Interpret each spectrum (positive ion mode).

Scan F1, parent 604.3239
(107.0492,1000)[C7H7O+] (438.2243,962)[C24H33NNaO5+ loss of C10H14O2] (572.3353,800) (504.2724,470)[C29H39NNaO5+ loss of C5H8O2] (562.3161,447)[C34H44NO6+ loss of H3NaO] (352.1519,434)[C19H23NNaO4+] (518.2513,420)[C29H37NNaO6+ loss of C5H10O] (563.3197,335) (490.2565,321)[C28H37NNaO5+ loss of C6H10O2] (200.0683,307)[C10H11NNaO2+] (464.2403,301)[C26H35NNaO5+ loss of C8H12O2] (168.1020,297)[C9H14NO2+] (147.1168,296) (544.3058,259)[C34H42NO5+ loss of H5NaO2] (119.0856,240)[C9H11+] (70.0652,232)[C4H8N+] (227.1794,228)[C17H23+] (231.0866,222)[C10H15O6+] (272.1283,202)[C16H18NO3+] (420.2127,198)[C21H33NaO7+•] (173.1326,193)[C13H17+] (229.1951,185)[C17H25+] (526.2964,167)[C34H40NO4+ loss of H7NaO3] (545.3091,167) (573.3385,163) (171.1170,155)[C13H15+] (109.1013,142)[C8H13+] (133.1012,142)
Which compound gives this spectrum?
Tentative composition C34H47NNaO7+. Another ion of the same compound would help confirm this. (p = 0.68). Retention 6.6 min.

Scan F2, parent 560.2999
(133.1012,1000) (560.2993,843)[precursor] (281.2264,668)[C21H29+] (119.0856,513)[C9H11+] (95.0855,281)[C7H11+] (323.2368,280)[C23H31O+] (171.1168,279)[C13H15+] (135.1169,258) (107.0855,233)[C8H11+] (241.1951,231)[C18H25+] (107.0492,222)[C7H7O+] (173.1326,222)[C13H17+] (175.1482,219)[C13H19+] (109.1012,207)[C8H13+] (161.1325,205)[C12H17+] (542.2902,203)[C34H40NO5+ loss of H2O] (344.1126,202)[C18H18NO6+] (121.1012,184) (295.2416,182)[C22H31+] (452.2069,174)[C26H30NO6+ loss of C8H12] (145.1013,160)[C11H13+] (187.1482,147)[C14H19+] (185.1325,142)[C14H17+] (227.1794,140)[C17H23+] (147.1169,139) (159.1169,128)[C12H15+] (225.1640,125)[C17H21+] (123.1169,124)[C9H15+]
What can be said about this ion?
Tentative composition C34H42NO6+. (p = 0.51). Retention 6.6 min.

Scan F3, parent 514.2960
(107.0491,1000)[C7H7O+] (514.2968,608)[precursor] (305.2262,463)[C23H29+] (168.1019,364)[C9H14NO2+] (307.2057,244)[C22H27O+] (121.1012,206) (279.2105,202)[C21H27+] (319.2417,186)[C24H31+ loss of C9H9NO4] (496.2807,170) (497.2693,155)[C33H37O4+ loss of NH3] (119.0855,150)[C9H11+] (147.1169,143) (133.0649,138)[C9H9O+] (469.2735,138)[C32H37O3+ loss of CH3NO] (109.1012,135)[C8H13+] (107.0856,120)[C8H11+] (265.1952,117)[C20H25+] (281.2256,109)[C21H29+] (173.1325,106)[C13H17+] (171.1168,105)[C13H15+] (133.1012,103) (95.0855,103)[C7H11+] (420.2132,103) (209.1326,101)[C16H17+] (486.3007,99)[C32H40NO3+ loss of CO] (211.1482,98)[C16H19+] (235.1482,92)[C18H19+] (223.1480,90)[C17H19+]
Annotation?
Tentative composition C33H40NO4+. (p = 0.78). Retention 6.7 min.

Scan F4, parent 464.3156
(107.0492,1000)[C7H7O+] (168.1019,467)[C9H14NO2+] (133.0649,290)[C9H9O+] (464.3171,284)[precursor] (255.2107,258)[C19H27+] (201.1638,207)[C15H21+] (119.0856,179)[C9H11+] (135.1169,167) (107.0856,164)[C8H11+] (159.1168,156)[C12H15+] (109.1012,154)[C8H13+] (121.1012,150) (147.1169,145) (175.1481,137)[C13H19+] (213.1639,137)[C16H21+] (255.1743,129)[C18H23O+] (173.1326,123)[C13H17+] (149.1326,122)[C11H17+] (95.0856,121)[C7H11+] (187.1482,119)[C14H19+] (133.1012,118) (297.2211,114)[C21H29O+ loss of C9H13NO2] (227.1794,106)[C17H23+] (253.1954,105)[C19H25+] (145.1014,95)[C11H13+] (81.0699,89)[C6H9+] (161.1325,88)[C12H17+] (199.1485,87)[C15H19+]
Best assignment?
Tentative composition C30H42NO3+. (p = 0.76). Retention 6.7 min.

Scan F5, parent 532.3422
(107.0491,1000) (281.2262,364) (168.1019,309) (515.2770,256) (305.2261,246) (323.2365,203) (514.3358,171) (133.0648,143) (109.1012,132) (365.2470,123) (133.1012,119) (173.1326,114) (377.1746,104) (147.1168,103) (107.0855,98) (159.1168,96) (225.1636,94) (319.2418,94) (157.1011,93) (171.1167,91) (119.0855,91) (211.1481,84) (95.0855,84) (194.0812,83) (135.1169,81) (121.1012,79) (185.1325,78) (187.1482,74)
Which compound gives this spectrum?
Ranked ion formulas (unconfirmed): C34H46NO4+ (score 0.67, explains 89%). If C34H46NO4+: fragment formulas: 377.1746 C24H25O4+, 365.2470 C25H33O2+, 323.2365 C23H31O+, 319.2418 C24H31+, 305.2261 C23H29+, 281.2262 C21H29+, 225.1636 C17H21+, 211.1481 C16H19+, 194.0812 C10H12NO3+, 187.1482 C14H19+, 185.1325 C14H17+, 173.1326 C13H17+, 171.1167 C13H15+, 168.1019 C9H14NO2+, 159.1168 C12H15+, 157.1011 C12H13+, 133.0648 C9H9O+, 119.0855 C9H11+, 109.1012 C8H13+, 107.0855 C8H11+, 107.0491 C7H7O+, 95.0855 C7H11+. Retention 6.8 min.

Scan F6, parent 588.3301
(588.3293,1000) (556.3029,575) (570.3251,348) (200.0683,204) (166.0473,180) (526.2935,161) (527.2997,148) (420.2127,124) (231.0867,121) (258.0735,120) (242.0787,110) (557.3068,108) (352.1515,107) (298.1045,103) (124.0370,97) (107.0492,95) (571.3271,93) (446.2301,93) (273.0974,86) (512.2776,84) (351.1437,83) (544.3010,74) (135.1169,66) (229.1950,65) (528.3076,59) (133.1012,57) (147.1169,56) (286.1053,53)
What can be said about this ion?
Mass differences fit CH4O to 556.3029, C2H4O2 to 528.3076. By mass alone: 107.0492 C7H7O+. Retention 6.8 min.

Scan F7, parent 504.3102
(107.0492,1000)[C7H7O+] (504.3118,853)[precursor] (218.0812,518)[C12H12NO3+] (133.0649,379)[C9H9O+] (253.1951,328)[C19H25+] (295.2056,296)[C21H27O+] (168.1020,176)[C9H14NO2+] (311.2367,172)[C22H31O+ loss of C10H11NO3] (213.1638,166)[C16H21+] (486.3067,161) (157.1012,156)[C12H13+] (234.1125,135)[C13H16NO3+] (183.1169,126)[C14H15+] (119.0856,123)[C9H11+] (227.1795,122)[C17H23+] (277.1950,119)[C21H25+] (271.2057,113)[C19H27O+] (150.0913,109)[C9H12NO+] (109.1012,106)[C8H13+] (107.0855,93)[C8H11+] (192.1019,90)[C11H14NO2+] (171.1168,87)[C13H15+] (187.1482,87)[C14H19+] (95.0855,84)[C7H11+] (145.1012,74)[C11H13+] (133.1012,73) (121.1012,70) (197.1325,70)[C15H17+]
Which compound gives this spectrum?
Tentative composition C32H42NO4+. A better scan would help confirm this. (p = 0.81). Retention 6.8 min.
Chance of each structure for C32H41NO4 [M+H]+: C=CC1(C)C=C(C)C2C3C(Oc4ccc(cc4)CC4(O)CC(C(=O)N4)C(=O)C31)C1C(C)CC(C)CC21C (14%); C=CC1(C)C=C(C)C2C3C(Oc4ccc(cc4)CC4C(=O)NC(O)C4C(=O)C31)C1C(C)CC(C)CC21C (7%); Phomopsichalasin, CC1=CC2(C)C3C(C)=CC4(C)CC(C)CCC4C3C(=O)C23C(O)=NC(O)(Cc2ccc(O)cc2)C3C1C (3%); none of these (76%)

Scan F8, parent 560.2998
(133.1012,1000) (560.2987,913)[precursor] (281.2263,688)[C21H29+] (119.0855,507)[C9H11+] (323.2368,365)[C23H31O+] (95.0855,333)[C7H11+] (171.1167,299)[C13H15+] (135.1168,284) (241.1949,254)[C18H25+] (344.1128,234)[C18H18NO6+] (295.2416,224)[C22H31+] (542.2892,212)[C34H40NO5+ loss of H2O] (175.1481,212)[C13H19+] (173.1325,203)[C13H17+] (107.0855,195)[C8H11+] (107.0492,185)[C7H7O+] (109.1012,181)[C8H13+] (121.1012,176) (452.2059,166)[C26H30NO6+ loss of C8H12] (161.1325,165)[C12H17+] (187.1482,161)[C14H19+] (145.1012,148)[C11H13+] (227.1793,142)[C17H23+] (185.1324,139)[C14H17+] (175.0390,135)[C10H7O3+] (229.1950,133)[C17H25+] (225.1637,128)[C17H21+] (147.1168,121)
Annotation?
Tentative composition C34H42NO6+. (p = 0.51). Retention 6.8 min.

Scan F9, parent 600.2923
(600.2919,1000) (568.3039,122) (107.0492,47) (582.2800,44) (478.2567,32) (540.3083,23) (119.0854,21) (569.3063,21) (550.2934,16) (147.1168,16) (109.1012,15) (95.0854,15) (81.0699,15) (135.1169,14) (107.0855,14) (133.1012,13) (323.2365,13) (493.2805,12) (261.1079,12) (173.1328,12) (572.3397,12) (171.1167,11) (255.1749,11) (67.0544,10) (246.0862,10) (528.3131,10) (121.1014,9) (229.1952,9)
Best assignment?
By mass alone: 173.1328 C13H17+, 171.1167 C13H15+, 119.0854 C9H11+, 109.1012 C8H13+, 107.0855 C8H11+, 107.0492 C7H7O+, 95.0854 C7H11+, 81.0699 C6H9+, 67.0544 C5H7+. Ranked ion formulas (unconfirmed): C32H46N3O4S2+ (score 0.12, explains 88%). Retention 6.8 min.

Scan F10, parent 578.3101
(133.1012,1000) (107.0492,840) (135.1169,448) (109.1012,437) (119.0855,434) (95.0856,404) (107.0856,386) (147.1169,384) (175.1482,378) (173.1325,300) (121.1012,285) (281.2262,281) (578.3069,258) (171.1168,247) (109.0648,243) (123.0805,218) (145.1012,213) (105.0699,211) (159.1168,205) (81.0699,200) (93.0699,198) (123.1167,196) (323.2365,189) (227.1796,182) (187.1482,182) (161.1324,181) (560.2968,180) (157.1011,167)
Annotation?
Ranked ion formulas (unconfirmed): C34H44NO7+ (score 0.59, explains 100%); C27H49NO10P+ (score 0.33, explains 100%). If C34H44NO7+: assigned ions: 323.2365 C23H31O+, 281.2262 C21H29+, 227.1796 C17H23+, 187.1482 C14H19+, 175.1482 C13H19+, 173.1325 C13H17+, 171.1168 C13H15+, 161.1324 C12H17+, 159.1168 C12H15+, 157.1011 C12H13+, 145.1012 C11H13+, 123.1167 C9H15+, 123.0805 C8H11O+, 119.0855 C9H11+, 109.1012 C8H13+, 109.0648 C7H9O+, 107.0856 C8H11+, 107.0492 C7H7O+, 105.0699 C8H9+, 95.0856 C7H11+, 93.0699 C7H9+, 81.0699 C6H9+. Retention 6.8 min.

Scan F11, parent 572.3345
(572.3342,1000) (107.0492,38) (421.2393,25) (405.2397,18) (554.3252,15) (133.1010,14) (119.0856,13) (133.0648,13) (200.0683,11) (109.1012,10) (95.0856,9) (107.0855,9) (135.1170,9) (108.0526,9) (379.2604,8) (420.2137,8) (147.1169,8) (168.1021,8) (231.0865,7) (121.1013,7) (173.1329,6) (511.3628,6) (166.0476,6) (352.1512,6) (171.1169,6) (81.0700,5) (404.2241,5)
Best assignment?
Mass differences fit H2O to 554.3252. By mass alone: 173.1329 C13H17+, 171.1169 C13H15+, 168.1021 C9H14NO2+, 119.0856 C9H11+, 109.1012 C8H13+, 107.0855 C8H11+, 107.0492 C7H7O+, 95.0856 C7H11+, 81.0700 C6H9+. Ranked ion formulas (unconfirmed): C31H46N3O7+ (score 0.10, explains 94%). Retention 6.8 min.

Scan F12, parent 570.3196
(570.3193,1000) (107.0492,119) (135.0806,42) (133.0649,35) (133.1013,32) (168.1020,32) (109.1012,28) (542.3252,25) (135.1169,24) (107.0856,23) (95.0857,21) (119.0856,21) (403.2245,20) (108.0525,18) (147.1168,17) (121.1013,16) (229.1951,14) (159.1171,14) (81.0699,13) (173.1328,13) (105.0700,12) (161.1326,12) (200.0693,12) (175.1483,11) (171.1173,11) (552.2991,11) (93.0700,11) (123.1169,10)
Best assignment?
Mass differences fit CO to 542.3252. By mass alone: 173.1328 C13H17+, 171.1173 C13H15+, 168.1020 C9H14NO2+, 161.1326 C12H17+, 159.1171 C12H15+, 135.0806 C9H11O+, 123.1169 C9H15+, 119.0856 C9H11+, 109.1012 C8H13+, 107.0856 C8H11+, 107.0492 C7H7O+, 105.0700 C8H9+, 95.0857 C7H11+, 93.0700 C7H9+, 81.0699 C6H9+. Retention 6.8 min.

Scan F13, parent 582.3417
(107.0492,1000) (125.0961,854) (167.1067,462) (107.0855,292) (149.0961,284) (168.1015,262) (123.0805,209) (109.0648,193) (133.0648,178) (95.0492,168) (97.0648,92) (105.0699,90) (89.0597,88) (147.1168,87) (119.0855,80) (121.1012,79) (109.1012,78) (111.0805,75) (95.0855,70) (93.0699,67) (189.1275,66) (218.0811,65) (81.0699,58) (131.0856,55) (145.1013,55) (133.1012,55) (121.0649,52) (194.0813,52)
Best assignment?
Ranked ion formulas (unconfirmed): C34H48NO7+ (score 0.64, explains 100%). If C34H48NO7+: fragment formulas: 218.0811 C12H12NO3+, 194.0813 C10H12NO3+, 189.1275 C13H17O+, 168.1015 C9H14NO2+, 167.1067 C10H15O2+, 149.0961 C10H13O+, 145.1013 C11H13+, 133.0648 C9H9O+, 131.0856 C10H11+, 125.0961 C8H13O+, 123.0805 C8H11O+, 121.0649 C8H9O+, 119.0855 C9H11+, 111.0805 C7H11O+, 109.1012 C8H13+, 109.0648 C7H9O+, 107.0855 C8H11+, 107.0492 C7H7O+, 105.0699 C8H9+, 97.0648 C6H9O+, 95.0855 C7H11+, 95.0492 C6H7O+, 93.0699 C7H9+, 81.0699 C6H9+. Retention 6.9 min.

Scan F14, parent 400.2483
(201.1638,1000)[C15H21+ loss of C9H13NO4] (69.0700,787)[C5H9+] (107.0491,781)[C7H7O+] (107.0855,751)[C8H11+] (81.0699,499)[C6H9+] (400.2456,470)[precursor] (95.0855,429)[C7H11+] (149.1325,403)[C11H17+] (196.0970,398)[C10H14NO3+] (382.2375,382)[C24H32NO3+ loss of H2O] (121.1012,370) (93.0699,355)[C7H9+] (145.1012,351)[C11H13+] (105.0699,344)[C8H9+] (163.1481,339)[C12H19+] (319.2267,339)[C20H31O3+ loss of C4H3NO] (83.0855,312)[C6H11+] (109.1012,300)[C8H13+] (168.1019,261)[C9H14NO2+] (133.1013,232) (119.0855,231)[C9H11+] (135.1168,208) (57.0702,196)[C4H9+] (351.2532,187) (131.0856,187)[C10H11+] (159.1168,185)[C12H15+] (173.1325,182)[C13H17+] (381.2256,174)
What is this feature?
Ion formula C24H34NO4+; adduct and structure open. A better scan would help confirm this. (p = 0.97). Retention 6.9 min.

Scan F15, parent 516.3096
(107.0491,1000)[C7H7O+] (233.1171,874)[C14H17O3+] (215.1795,306)[C16H23+] (306.2295,305) (139.0390,297)[C7H7O3+] (516.3093,270)[precursor] (168.1019,257)[C9H14NO2+] (241.1587,228)[C17H21O+] (297.2211,228)[C21H29O+] (448.2479,199) (133.1012,183) (430.2372,181) (216.0656,162)[C12H10NO3+] (119.0855,162)[C9H11+] (305.2258,161)[C23H29+] (498.2995,157)[C31H41NNaO3+ loss of H2O] (108.0525,148) (251.1270,141)[C14H19O4+] (453.2634,139) (109.1012,135)[C8H13+] (107.0855,132)[C8H11+] (320.2455,126) (121.1012,120) (147.1169,117) (95.0856,116)[C7H11+] (145.1011,115)[C11H13+] (135.1169,114) (89.0597,108)
Identity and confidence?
Tentative composition C31H43NNaO4+. Another ion of the same compound would help confirm this. (p = 0.64). Retention 6.9 min.

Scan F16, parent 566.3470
(107.0491,1000)[C7H7O+] (109.1012,642)[C8H13+] (151.1118,470)[C10H15O+] (111.0805,415)[C7H11O+] (168.1020,254)[C9H14NO2+] (133.0648,177)[C9H9O+] (109.0648,106)[C7H9O+] (227.1794,94)[C17H23+] (157.1012,94)[C12H13+] (107.0855,93)[C8H11+] (189.1277,85)[C13H17O+] (187.1481,82)[C14H19+] (218.0809,78)[C12H12NO3+] (119.0856,78)[C9H11+] (194.0812,72)[C10H12NO3+] (105.0700,62)[C8H9+] (95.0855,61)[C7H11+] (171.1168,60)[C13H15+] (81.0699,60)[C6H9+] (147.1168,58) (150.0912,58)[C9H12NO+] (93.0699,57)[C7H9+] (133.1011,55) (145.1012,53)[C11H13+] (211.1483,51)[C16H19+] (67.0544,51)[C5H7+] (229.1589,48)[C16H21O+] (121.1011,46)
What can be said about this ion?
Tentative composition C34H48NO6+. (p = 0.56). Retention 7.0 min.

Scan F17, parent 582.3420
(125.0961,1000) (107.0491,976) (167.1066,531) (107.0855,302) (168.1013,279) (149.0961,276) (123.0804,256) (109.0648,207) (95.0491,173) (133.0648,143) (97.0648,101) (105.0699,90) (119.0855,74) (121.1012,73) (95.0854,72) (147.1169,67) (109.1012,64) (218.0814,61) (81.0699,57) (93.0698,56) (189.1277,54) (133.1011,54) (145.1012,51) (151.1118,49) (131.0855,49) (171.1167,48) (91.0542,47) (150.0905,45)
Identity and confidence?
Ranked ion formulas (unconfirmed): C34H48NO7+ (score 0.83, explains 100%). If C34H48NO7+: assigned ions: 218.0814 C12H12NO3+, 189.1277 C13H17O+, 171.1167 C13H15+, 168.1013 C9H14NO2+, 167.1066 C10H15O2+, 151.1118 C10H15O+, 150.0905 C9H12NO+, 149.0961 C10H13O+, 145.1012 C11H13+, 133.0648 C9H9O+, 131.0855 C10H11+, 125.0961 C8H13O+, 123.0804 C8H11O+, 119.0855 C9H11+, 109.1012 C8H13+, 109.0648 C7H9O+, 107.0855 C8H11+, 107.0491 C7H7O+, 105.0699 C8H9+, 97.0648 C6H9O+, 95.0854 C7H11+, 95.0491 C6H7O+, 93.0698 C7H9+, 91.0542 C7H7+, 81.0699 C6H9+. Retention 7.0 min.

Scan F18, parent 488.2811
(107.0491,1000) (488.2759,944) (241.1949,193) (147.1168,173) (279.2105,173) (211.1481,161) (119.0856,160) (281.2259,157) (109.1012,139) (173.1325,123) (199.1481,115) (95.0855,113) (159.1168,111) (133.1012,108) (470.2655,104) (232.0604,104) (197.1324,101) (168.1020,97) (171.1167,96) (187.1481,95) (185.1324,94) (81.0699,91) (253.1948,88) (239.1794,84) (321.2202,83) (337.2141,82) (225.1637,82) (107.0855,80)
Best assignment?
By mass alone: 173.1325 C13H17+, 171.1167 C13H15+, 168.1020 C9H14NO2+, 159.1168 C12H15+, 119.0856 C9H11+, 109.1012 C8H13+, 107.0855 C8H11+, 107.0491 C7H7O+, 95.0855 C7H11+, 81.0699 C6H9+. Ranked ion formulas (unconfirmed): C31H38NO4+ (score 0.12, explains 96%). Retention 7.0 min.

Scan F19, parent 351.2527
(319.2267,1000)[C20H31O3+ loss of CH4O] (351.2530,344)[precursor] (177.1275,159)[C12H17O+ loss of C9H18O3] (95.0868,147) (173.1174,141)[C9H17O3+ loss of C12H18O] (320.2302,132) (109.1025,122) (137.0962,121)[C9H13O+] (107.0869,120) (135.0805,101)[C9H11O+] (69.0711,90) (93.0712,83) (119.0856,79)[C9H11+] (123.0804,75)[C8H11O+] (209.1536,67)[C13H21O2+ loss of C8H14O2] (165.0912,63)[C10H13O2+ loss of C11H22O2] (71.0503,62) (121.1012,61) (81.0711,55) (263.1636,51)[C16H23O3+ loss of C5H12O] (67.0554,50) (101.0975,50) (109.0662,43) (155.1065,43)[C9H15O2+ loss of C12H20O2] (191.1430,40)[C13H19O+ loss of C8H16O3] (159.1030,39) (179.1431,37) (149.1325,36)
Best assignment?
C21H35O4+; most likely C21H34O4 as [M+H]+. No structure assigned. (p = 0.81). Retention 7.1 min.

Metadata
Organism: Alternaria
Instrument: Q Exactive
This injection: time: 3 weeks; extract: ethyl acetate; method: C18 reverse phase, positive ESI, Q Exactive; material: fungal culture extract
Data set: Chemical and Genetic Fungal Diversity
Accession: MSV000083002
